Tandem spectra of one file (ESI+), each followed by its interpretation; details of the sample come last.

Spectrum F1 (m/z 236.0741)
above 50% of base peak: [236.0737 [C12H14NO2S+ (precursor)] / 184.0431 [C8H10NO2S+]]
10-50%: [138.0376 / 218.0637 [C12H12NOS+] / 152.0540 / 208.0789 / 161.0958 [C11H13O+] / 166.0327 [C8H8NOS+] / 105.0697 [C8H9+] / 174.0395 / 184.0764 [C12H10NO+] / 219.0664 / 137.0605 [C8H9O2+] / 182.0610 [C12H8NO+]]
below 10%: [163.0776 / 145.1024 / 91.0518 / 220.0809 / 137.0278 / 112.0283 / 128.0619 [C10H8+•] / 111.0274 / 187.1167 / 186.0391 / 137.0052 [C7H5OS+] / 153.0598 / 177.0251 [C9H7NOS+•] / 205.1249 / 109.0152 [C5H3NO2+•] / 190.0728 / 154.0661 / 162.0428 / 178.0680]
Assignment: Ion C12H14NO2S+, likely [M+H]+ of C12H13NO2S; structure open. This scan alone may not settle the call. Observed at 176 s.

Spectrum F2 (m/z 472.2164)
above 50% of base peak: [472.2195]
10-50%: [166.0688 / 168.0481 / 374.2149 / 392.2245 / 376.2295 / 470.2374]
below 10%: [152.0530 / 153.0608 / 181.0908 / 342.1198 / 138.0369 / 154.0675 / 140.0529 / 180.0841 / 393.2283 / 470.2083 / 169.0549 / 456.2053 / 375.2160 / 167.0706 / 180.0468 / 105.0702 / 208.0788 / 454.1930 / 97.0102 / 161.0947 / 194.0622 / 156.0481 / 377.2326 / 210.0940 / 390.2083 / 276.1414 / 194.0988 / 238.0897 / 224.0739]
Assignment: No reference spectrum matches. Tentative formulas, best first: C26H34NO5S+, score 0.36. Fragments with one fitting formula: 105.0702 C8H9+. Observed at 179 s.

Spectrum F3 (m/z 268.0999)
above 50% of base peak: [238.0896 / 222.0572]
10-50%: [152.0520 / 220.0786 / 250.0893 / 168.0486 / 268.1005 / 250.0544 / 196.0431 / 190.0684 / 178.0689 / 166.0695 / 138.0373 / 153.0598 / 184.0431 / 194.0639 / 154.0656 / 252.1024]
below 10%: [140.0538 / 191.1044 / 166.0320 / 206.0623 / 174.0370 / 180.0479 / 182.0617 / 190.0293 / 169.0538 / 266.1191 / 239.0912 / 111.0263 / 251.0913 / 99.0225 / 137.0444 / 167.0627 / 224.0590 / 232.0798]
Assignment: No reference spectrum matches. Tentative formulas, best first: C13H18NO3S+, score 0.86. Assuming C13H18NO3S+: fragment formulas: 250.0893 C13H16NO2S+, 238.0896 C12H16NO2S+, 232.0798 C13H14NOS+, 222.0572 C11H12NO2S+, 220.0786 C12H14NOS+, 206.0623 C11H12NOS+, 196.0431 C9H10NO2S+, 194.0639 C10H12NOS+, 190.0684 C11H12NS+, 184.0431 C8H10NO2S+, 180.0479 C9H10NOS+, 174.0370 C10H8NS+, 166.0320 C8H8NOS+, 111.0263 C6H7S+. Neutral losses: H2O to 250.0893, CH2O to 238.0896, C2H6O to 222.0572. Observed at 179 s.

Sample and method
Source: Cyanobacteria
Acquired on: maXis
Title: Cyanobacteria Plate 32 33 34
